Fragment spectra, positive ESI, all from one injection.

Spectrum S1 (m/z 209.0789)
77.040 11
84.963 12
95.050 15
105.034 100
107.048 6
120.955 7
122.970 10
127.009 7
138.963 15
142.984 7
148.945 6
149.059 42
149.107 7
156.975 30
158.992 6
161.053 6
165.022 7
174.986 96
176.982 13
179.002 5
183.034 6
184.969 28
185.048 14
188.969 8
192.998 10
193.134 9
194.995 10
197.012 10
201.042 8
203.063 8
Composition C11H13O4+; not identified further. This scan alone may not settle the call. Much of the strong signal is not assigned to this ion. Retention 70 s.

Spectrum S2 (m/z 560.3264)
89.060 36 C4H9O2+
133.085 46 C6H13O3+
137.059 20 C8H9O2+
155.070 30 C8H11O3+
167.070 18 C9H11O3+
177.113 27 C8H17O4+
181.049 77 C9H9O4+
247.094 61 C14H15O4+
249.107 10
251.125 11 C14H19O4+
255.088 11 C12H15O6+
265.140 12
267.155 22
279.128 10
283.150 13 C22H19+
287.086 11
291.121 82 C16H19O5+
292.121 10 C15H18NO5+
293.136 27
295.152 11 C16H23O5+
299.149 11 C15H23O6+
307.155 29 C17H23O5+
317.094 11
321.130 17
323.147 38
335.146 25
337.106 100
339.129 10
353.193 10
365.138 17
371.116 10
403.093 68
404.099 13
415.143 12
515.160 20
557.251 10
C24H50NO13+; most likely C24H46O13 as [M+NH4]+. No structure assigned. This scan alone may not settle the call. Retention 192 s.

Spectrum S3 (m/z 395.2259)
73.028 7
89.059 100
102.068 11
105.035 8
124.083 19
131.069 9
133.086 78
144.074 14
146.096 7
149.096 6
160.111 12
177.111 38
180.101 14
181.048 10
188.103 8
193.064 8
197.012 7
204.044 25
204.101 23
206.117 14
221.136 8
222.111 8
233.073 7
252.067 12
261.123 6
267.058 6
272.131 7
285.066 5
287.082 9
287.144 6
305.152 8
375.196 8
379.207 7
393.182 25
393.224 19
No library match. No formula scored well. Fragments with one fitting formula: 89.059 C4H9O2+, 73.028 C3H5O2+. Often a marker: 89.059 (polyethylene glycol unit); isomers are possible. Retention 219 s.

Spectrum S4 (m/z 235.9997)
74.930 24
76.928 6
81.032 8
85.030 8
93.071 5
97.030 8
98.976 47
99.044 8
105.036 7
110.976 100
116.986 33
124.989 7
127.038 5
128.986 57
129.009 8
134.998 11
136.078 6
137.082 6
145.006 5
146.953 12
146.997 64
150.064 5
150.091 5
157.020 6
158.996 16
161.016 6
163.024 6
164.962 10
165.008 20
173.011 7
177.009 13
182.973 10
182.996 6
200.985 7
Likely calcium adduct ion: CaC6H11NO4Cl+. Retention 156 s.

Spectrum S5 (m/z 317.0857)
105.034 45 C7H5O+
106.036 4
141.021 7
149.060 100 C9H9O2+
150.065 8
157.017 4
159.034 18
161.040 3
161.067 3
163.056 5
167.003 8
169.047 24
173.042 4
177.046 7
185.012 19
187.045 8
189.036 7
193.081 6
203.023 42
205.056 12
206.057 3
207.052 8
209.076 4
211.093 12
221.034 37
227.089 5 C10H12N4NaO+
227.113 6
229.102 42
237.070 10
253.090 4
255.082 51
256.086 5
273.091 8
299.074 5 C12H12N4NaO4+
Ion formula probably C12H14N4NaO5+. Another ion of the same compound would help confirm this. Retention 48 s.

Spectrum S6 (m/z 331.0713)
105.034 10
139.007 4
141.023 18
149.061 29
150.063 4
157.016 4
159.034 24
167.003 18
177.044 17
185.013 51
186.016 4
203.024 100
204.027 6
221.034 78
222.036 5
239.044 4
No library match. Formula candidates: C11H15N4O6S+ 0.26. Losses from the precursor: C6H10O4 to 185.013. Retention 42 s.

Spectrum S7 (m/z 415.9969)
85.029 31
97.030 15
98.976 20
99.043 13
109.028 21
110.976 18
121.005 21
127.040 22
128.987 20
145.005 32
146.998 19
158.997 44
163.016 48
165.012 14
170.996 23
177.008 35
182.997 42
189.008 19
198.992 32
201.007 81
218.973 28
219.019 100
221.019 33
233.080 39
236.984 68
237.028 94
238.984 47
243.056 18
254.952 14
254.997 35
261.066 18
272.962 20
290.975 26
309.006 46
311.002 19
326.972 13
Likely metal adduct ion. Retention 157 s.

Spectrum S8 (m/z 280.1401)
83.047 9
84.045 7 C4H6NO+
84.080 14 C5H10N+
86.096 29 C5H12N+
101.061 8 C5H9O2+
110.973 8
114.054 7 C5H8NO2+
114.090 10 C6H12NO+
118.087 7 C5H12NO2+
126.055 7 C6H8NO2+
126.092 9 C7H12NO+
130.087 12 C6H12NO2+
132.102 39 C6H14NO2+
134.035 8
137.055 7
139.049 7
143.039 11
149.072 9
150.091 25 C9H12NO+
154.088 7 C8H12NO2+
161.070 15
163.028 20
179.002 8
180.106 11
181.043 11
192.990 7
194.082 7 C10H12NO3+
198.114 30 C10H16NO3+
208.095 10
216.087 8 C9H14NO5+
216.124 100 C10H18NO4+
217.126 8
219.054 7
244.119 51 C11H18NO5+
262.129 30 C11H20NO6+
278.102 7
C11H22NO7+; most likely C11H21NO7 as [M+H]+. No structure assigned. Retention 21 s.
Structure candidates for C11H21NO7 [M+H]+, most likely first: 14% CC(C)C(NCC(=O)C(O)C(O)C(O)CO)C(=O)O; 8% N-(1-Deoxy-1-fructosyl)valine, CC(C)C(NCC1(O)OC(CO)C(O)C1O)C(=O)O; 7% N-(1-deoxy-fructopyranos-1-yl)-valine betaine, CC(C)C(NCC1(O)OCC(O)C(O)C1O)C(=O)O; 71% other

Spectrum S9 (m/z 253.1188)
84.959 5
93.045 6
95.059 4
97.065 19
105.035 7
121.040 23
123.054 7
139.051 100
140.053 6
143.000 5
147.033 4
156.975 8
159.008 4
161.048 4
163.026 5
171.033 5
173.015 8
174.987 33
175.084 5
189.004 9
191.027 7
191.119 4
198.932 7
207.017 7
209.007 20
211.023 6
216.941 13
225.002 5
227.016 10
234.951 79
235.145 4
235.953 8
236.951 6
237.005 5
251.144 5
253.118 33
Ion formula probably C12H17N2O4+. Retention 32 s.

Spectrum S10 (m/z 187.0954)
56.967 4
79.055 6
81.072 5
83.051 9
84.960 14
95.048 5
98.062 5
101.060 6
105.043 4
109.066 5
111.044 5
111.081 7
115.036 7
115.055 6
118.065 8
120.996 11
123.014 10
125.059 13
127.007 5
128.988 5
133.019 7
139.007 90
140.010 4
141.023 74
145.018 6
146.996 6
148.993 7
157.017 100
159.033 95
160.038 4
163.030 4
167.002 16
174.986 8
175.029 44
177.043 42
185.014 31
Ion formula probably C9H15O4+. The call may need more than this one scan. Much of the strong signal is not assigned to this ion. Retention 47 s.

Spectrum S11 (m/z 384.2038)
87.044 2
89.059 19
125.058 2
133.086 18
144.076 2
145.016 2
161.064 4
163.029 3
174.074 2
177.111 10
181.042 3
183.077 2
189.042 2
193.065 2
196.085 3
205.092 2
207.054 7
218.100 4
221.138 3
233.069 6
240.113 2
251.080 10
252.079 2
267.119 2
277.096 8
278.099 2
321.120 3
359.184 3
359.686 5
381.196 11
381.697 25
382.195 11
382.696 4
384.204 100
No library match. No formula scored well. Fragments with one fitting formula: 89.059 C4H9O2+, 87.044 C4H7O2+. Often a marker: 89.059 (polyethylene glycol unit); isomers are possible. Retention 214 s.

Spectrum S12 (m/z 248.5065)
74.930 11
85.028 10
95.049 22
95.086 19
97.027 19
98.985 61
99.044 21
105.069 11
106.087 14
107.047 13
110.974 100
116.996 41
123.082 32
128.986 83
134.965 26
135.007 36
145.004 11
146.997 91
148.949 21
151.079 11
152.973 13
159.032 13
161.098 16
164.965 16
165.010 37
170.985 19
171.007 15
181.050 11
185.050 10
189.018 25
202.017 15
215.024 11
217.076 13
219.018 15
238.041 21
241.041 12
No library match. No formula scored well. Retention 156 s.

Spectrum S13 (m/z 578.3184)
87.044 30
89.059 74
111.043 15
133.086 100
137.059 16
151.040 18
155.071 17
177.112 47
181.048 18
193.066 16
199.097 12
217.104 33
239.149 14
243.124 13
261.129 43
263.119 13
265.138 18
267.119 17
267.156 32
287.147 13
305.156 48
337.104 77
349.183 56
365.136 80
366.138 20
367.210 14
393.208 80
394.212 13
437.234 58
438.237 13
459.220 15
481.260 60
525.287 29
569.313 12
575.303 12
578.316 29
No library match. No formula scored well. Fragments with one fitting formula: 89.059 C4H9O2+, 87.044 C4H7O2+. Often a marker: 89.059 (polyethylene glycol unit); isomers are possible. Retention 226 s.

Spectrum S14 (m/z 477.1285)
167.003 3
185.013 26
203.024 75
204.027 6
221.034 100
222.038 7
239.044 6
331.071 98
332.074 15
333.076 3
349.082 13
Likely metal adduct ion. Retention 44 s.

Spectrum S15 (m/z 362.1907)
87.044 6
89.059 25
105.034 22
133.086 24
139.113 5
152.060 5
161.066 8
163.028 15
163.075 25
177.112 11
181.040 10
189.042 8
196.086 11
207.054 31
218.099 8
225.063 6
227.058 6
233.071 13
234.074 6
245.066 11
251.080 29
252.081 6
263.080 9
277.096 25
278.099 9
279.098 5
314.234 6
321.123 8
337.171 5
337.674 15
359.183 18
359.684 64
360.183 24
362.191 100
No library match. No formula scored well. Fragments with one fitting formula: 89.059 C4H9O2+, 87.044 C4H7O2+. Often a marker: 89.059 (polyethylene glycol unit); isomers are possible. Retention 211 s.

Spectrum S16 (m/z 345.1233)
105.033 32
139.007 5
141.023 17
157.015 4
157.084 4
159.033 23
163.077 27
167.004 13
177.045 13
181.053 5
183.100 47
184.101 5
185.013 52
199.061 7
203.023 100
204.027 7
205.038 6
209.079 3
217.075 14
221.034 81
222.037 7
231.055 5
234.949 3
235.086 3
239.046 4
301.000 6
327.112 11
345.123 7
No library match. Formula candidates: C12H27O7P2+ 0.69; C13H21N4O5S+ 0.13; C14H22N2O6P+ 0.10. The first would be C12H26O7P2 as [M+H]+. Assuming C12H27O7P2+: main product ions: 327.112 C12H25O6P2+, 239.046 C4H17O7P2+, 231.055 C6H17O5P2+, 221.034 C4H15O6P2+, 217.075 C6H19O4P2+, 205.038 C4H15O5P2+, 203.023 C4H13O5P2+, 185.013 C4H11O4P2+, 183.100 C10H15O3+, 163.077 C10H11O2+, 159.033 C3H13O3P2+, 105.033 C7H5O+. Losses from the precursor: H2O to 327.112. Retention 51 s.

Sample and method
Source: Homo sapiens
Acquired on: impact
Sample: method: C18 RP-UHPLC, positive mode, Bruker Maxis Impact; material: Urine
Study: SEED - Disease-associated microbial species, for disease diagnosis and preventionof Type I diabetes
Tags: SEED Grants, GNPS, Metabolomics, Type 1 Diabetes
